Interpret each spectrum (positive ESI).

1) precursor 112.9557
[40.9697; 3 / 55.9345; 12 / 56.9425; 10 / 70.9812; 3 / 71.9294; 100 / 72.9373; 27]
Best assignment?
Reads as inorganic or metal-containing ion. (p = 0.80).

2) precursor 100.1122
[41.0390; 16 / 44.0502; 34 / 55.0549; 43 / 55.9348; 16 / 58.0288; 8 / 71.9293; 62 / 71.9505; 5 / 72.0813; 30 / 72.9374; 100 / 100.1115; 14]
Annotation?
Ion C6H14N+, likely [M+H]+ of C6H13N; structure open. Much of the strong signal is not assigned to this ion.

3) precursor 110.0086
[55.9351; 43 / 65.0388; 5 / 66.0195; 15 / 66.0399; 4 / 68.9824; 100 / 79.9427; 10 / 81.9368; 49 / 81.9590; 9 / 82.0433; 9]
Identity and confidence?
Reads as inorganic or metal-containing ion. (p = 0.80).

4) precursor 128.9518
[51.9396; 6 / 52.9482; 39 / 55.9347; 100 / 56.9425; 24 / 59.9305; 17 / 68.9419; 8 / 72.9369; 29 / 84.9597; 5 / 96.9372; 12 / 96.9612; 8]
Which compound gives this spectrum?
Reads as inorganic or metal-containing ion. (p = 0.80).

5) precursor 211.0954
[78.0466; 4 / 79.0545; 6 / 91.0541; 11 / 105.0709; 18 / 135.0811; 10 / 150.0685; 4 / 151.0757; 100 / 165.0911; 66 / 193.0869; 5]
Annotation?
Low-mass fragments fit 165.0911 C10H13O2+, 151.0757 C9H11O2+, 91.0541 C7H7+, 79.0545 C6H7+.

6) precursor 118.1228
[44.0501; 68 C2H6N+ / 45.0342; 29 C2H5O+ / 58.0656; 100 C3H8N+ / 59.0733; 95 / 71.9295; 10 / 72.0809; 43 C4H10N+ / 72.9360; 20 / 74.0968; 17 C4H12N+ / 100.1121; 30 C6H14N+ / 118.1228; 8 C6H16NO+ (precursor)]
Annotation?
Likely N,N-Diethylethanolamine, CCN(CC)CCO (C6H15NO, [M+H]+). Likely class: Organonitrogen compounds. (p = 0.79).
Structure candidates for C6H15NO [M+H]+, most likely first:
- N,N-Diethylethanolamine, CCN(CC)CCO: 79%
- none of these: 21%

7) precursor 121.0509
[52.0183; 4 C3H2N+ / 60.9866; 2 / 67.0293; 23 C3H3N2+ / 72.9849; 2 / 92.8995; 2 / 94.0399; 53 C4H4N3+ / 121.0506; 100 C5H5N4+ (precursor)]
What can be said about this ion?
Likely Purine, c1ncc2nc[nH]c2n1 (C5H4N4, [M+H]+). Likely class: Diazines. (p = 0.80).
Structure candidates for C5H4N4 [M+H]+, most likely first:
- Purine, c1ncc2nc[nH]c2n1: 80%
- 4-aminopyrimidine-5-carbonitrile, N#Cc1cncnc1N: 4%
- 1H-pyrrolo[2,3-d]imidazol-5-imine, N=C1C=c2[nH]cnc2=N1: 3%
- none of these: 13%

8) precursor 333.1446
[136.0743; 36 / 148.0758; 33 C9H10NO+ / 174.0912; 80 C11H12NO+ / 190.0861; 32 C11H12NO2+ / 191.0818; 100 C10H11N2O2+ / 215.1190; 67 / 216.1022; 60 C13H14NO2+ / 231.1126; 42 C13H15N2O2+ / 269.1288; 44 C16H17N2O2+ / 315.1339; 54 C17H19N2O4+]
What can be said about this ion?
Ion C17H21N2O5+, likely [M+H]+ of C17H20N2O5; structure open. (p = 0.84).

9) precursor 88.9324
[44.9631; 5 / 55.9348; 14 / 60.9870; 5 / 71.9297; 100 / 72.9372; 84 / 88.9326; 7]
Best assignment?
Reads as inorganic or metal-containing ion. (p = 0.80).

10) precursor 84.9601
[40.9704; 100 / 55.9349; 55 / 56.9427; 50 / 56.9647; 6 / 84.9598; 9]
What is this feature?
Reads as inorganic or metal-containing ion. (p = 0.80).

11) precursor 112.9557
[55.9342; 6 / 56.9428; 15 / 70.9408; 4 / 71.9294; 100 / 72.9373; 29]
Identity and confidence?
Reads as inorganic or metal-containing ion. (p = 0.80).

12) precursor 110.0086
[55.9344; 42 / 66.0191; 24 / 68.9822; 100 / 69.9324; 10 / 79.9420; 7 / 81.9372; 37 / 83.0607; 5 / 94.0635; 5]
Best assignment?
Reads as inorganic or metal-containing ion. (p = 0.80).

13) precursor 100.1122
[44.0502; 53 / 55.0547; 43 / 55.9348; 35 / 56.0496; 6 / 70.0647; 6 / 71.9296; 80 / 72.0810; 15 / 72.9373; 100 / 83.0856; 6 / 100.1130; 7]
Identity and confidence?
Ion C6H14N+, likely [M+H]+ of C6H13N; structure open. Much of the strong signal is not assigned to this ion.

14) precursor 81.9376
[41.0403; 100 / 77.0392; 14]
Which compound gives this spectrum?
Reads as inorganic or metal-containing ion. This scan alone may not settle the call. (p = 0.78).

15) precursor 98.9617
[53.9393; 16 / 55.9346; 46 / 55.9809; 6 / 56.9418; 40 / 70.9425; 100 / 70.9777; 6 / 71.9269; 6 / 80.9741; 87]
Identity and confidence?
Reads as inorganic or metal-containing ion. (p = 0.80).

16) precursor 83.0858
[41.0394; 85 C3H5+ / 43.0551; 13 C3H7+ / 53.0375; 10 / 53.9395; 79 / 54.9467; 29 / 55.0544; 100 C4H7+ / 68.9518; 12 / 79.0517; 9]
Best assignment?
Best ion formula, uncertain: C6H11+. The call may need more than this one scan. (p = 0.74).

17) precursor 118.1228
[44.0502; 72 C2H6N+ / 45.0343; 39 C2H5O+ / 58.0657; 100 C3H8N+ / 59.0732; 75 / 71.9298; 7 / 72.0812; 41 C4H10N+ / 72.9355; 14 / 74.0969; 16 C4H12N+ / 100.1119; 33 C6H14N+ / 118.1224; 7 C6H16NO+ (precursor)]
What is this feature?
Likely N,N-Diethylethanolamine, CCN(CC)CCO (C6H15NO, [M+H]+). (p = 0.80).
Structure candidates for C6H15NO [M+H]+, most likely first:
- N,N-Diethylethanolamine, CCN(CC)CCO: 80%
- none of these: 20%

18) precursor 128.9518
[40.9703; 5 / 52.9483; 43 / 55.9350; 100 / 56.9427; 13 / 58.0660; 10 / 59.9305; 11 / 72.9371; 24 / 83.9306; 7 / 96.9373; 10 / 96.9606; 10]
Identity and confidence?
Reads as inorganic or metal-containing ion. (p = 0.80).

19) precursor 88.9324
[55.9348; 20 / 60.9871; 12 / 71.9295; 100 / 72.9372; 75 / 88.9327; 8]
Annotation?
Reads as inorganic or metal-containing ion. (p = 0.80).

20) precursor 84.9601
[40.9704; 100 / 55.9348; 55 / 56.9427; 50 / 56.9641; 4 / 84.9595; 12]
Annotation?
Reads as inorganic or metal-containing ion. (p = 0.80).

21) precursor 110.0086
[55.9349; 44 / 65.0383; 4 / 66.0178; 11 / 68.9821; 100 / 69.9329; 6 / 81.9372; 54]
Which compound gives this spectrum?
Reads as inorganic or metal-containing ion. (p = 0.80).

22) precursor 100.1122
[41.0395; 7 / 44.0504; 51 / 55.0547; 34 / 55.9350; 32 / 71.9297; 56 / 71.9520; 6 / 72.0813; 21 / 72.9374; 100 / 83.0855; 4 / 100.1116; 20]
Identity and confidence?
Ion C6H14N+, likely [M+H]+ of C6H13N; structure open. Much of the strong signal is not assigned to this ion.

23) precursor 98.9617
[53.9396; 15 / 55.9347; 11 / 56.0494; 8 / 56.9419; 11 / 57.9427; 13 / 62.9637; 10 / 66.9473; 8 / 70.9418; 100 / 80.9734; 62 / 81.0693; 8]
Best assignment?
Reads as inorganic or metal-containing ion. (p = 0.80).

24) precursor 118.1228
[44.0502; 78 C2H6N+ / 45.0343; 38 C2H5O+ / 58.0656; 98 C3H8N+ / 59.0734; 100 / 71.9288; 13 / 72.0812; 47 C4H10N+ / 72.9368; 20 / 74.0967; 16 C4H12N+ / 100.1118; 22 C6H14N+ / 118.1224; 15 C6H16NO+ (precursor)]
What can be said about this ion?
Likely N,N-Diethylethanolamine, CCN(CC)CCO (C6H15NO, [M+H]+). Likely class: Organonitrogen compounds. (p = 0.79).
Structure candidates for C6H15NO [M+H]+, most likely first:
- N,N-Diethylethanolamine, CCN(CC)CCO: 79%
- none of these: 21%

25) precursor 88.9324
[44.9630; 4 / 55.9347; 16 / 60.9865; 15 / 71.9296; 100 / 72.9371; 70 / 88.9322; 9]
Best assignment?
Reads as inorganic or metal-containing ion. (p = 0.80).

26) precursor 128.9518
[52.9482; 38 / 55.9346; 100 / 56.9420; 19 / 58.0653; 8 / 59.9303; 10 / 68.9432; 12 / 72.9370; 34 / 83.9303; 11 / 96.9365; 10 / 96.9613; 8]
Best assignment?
Reads as inorganic or metal-containing ion. (p = 0.80).

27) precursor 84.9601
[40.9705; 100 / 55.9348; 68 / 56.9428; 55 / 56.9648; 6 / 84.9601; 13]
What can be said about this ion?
Reads as inorganic or metal-containing ion. (p = 0.80).

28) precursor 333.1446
[136.0759; 54 C8H10NO+ / 138.0558; 38 C7H8NO2+ / 174.0914; 100 C11H12NO+ / 190.0848; 77 / 215.1165; 49 / 216.1022; 69 C13H14NO2+ / 231.1112; 62 / 233.1290; 47 C13H17N2O2+ / 291.1346; 54 C15H19N2O4+ / 315.1339; 78 C17H19N2O4+]
What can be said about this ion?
Best ion formula, uncertain: C17H21N2O5+. (p = 0.88).

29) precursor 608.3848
[45.0341; 32 C2H5O+ / 87.0443; 27 C4H7O2+ / 89.0601; 100 C4H9O2+ (*CCOCCO) / 133.0854; 72 C6H13O3+ (*CCOCCOCCO) / 175.0961; 9 C8H15O4+ / 177.1130; 55 C8H17O4+ (*CCOCCOCCOCCO) / 221.1397; 15 / 265.1626; 12 / 591.3588; 56 C26H55O14+ / 608.3830; 18 C26H58NO14+ (precursor)]
What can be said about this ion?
Likely HO-PEG13-OH, OCCOCCOCCOCCOCCOCCOCCOCCOCCOCCOCCOCCOCCO (C26H54O14, [M+NH4]+). (p = 0.83).
Structure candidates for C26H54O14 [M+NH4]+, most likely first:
- HO-PEG13-OH, OCCOCCOCCOCCOCCOCCOCCOCCOCCOCCOCCOCCOCCO: 83%
- none of these: 17%

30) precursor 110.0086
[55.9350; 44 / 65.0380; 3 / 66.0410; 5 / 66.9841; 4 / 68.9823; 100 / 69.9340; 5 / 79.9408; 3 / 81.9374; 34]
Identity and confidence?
Reads as inorganic or metal-containing ion. (p = 0.80).

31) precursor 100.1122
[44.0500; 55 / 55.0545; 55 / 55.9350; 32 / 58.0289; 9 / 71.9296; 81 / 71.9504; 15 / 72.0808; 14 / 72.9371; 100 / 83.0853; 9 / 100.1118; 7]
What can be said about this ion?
Ion C6H14N+, likely [M+H]+ of C6H13N; structure open. Much of the strong signal is not assigned to this ion.

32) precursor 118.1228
[44.0503; 78 C2H6N+ / 45.0345; 47 C2H5O+ / 46.0658; 11 C2H8N+ / 58.0655; 100 C3H8N+ / 59.0734; 95 / 72.0812; 39 C4H10N+ / 72.9366; 21 / 74.0965; 18 C4H12N+ / 100.1124; 25 C6H14N+ / 118.1224; 17 C6H16NO+ (precursor)]
What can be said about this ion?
Likely N,N-Diethylethanolamine, CCN(CC)CCO (C6H15NO, [M+H]+). Likely class: Organonitrogen compounds. (p = 0.79).
Structure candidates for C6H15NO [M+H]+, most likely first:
- N,N-Diethylethanolamine, CCN(CC)CCO: 79%
- none of these: 21%

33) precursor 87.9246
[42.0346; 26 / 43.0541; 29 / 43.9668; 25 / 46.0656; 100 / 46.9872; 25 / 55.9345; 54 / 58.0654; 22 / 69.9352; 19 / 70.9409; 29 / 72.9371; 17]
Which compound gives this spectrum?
No confident match or formula.

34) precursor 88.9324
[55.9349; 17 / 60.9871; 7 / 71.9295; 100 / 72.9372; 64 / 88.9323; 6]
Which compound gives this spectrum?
Reads as inorganic or metal-containing ion. (p = 0.80).

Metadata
Organism: Homo sapiens
Instrument: 6545 Q-TOF LC/MS
Dose: 05 uL injection
Study: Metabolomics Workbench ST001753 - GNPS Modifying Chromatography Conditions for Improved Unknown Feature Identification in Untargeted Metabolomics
